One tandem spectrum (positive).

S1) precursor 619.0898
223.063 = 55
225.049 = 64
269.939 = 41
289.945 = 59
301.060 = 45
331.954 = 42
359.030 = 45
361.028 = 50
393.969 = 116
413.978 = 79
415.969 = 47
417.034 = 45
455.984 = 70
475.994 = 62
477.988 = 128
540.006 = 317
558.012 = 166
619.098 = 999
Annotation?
Likely inorganic or metal-containing ion. A better scan would help confirm this. Confidence 0.72. Eluted at 10.1 min.

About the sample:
The study covers: Xanthomonas retroflexus, Paenibacillus amylolyticus
MS platform: microTOF LC
Preparation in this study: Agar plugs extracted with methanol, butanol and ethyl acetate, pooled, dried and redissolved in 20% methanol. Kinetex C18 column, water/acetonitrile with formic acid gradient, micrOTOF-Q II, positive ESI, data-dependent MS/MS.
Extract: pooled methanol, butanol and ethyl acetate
Medium: 50% tryptic soy agar
Time: 48 h
Title: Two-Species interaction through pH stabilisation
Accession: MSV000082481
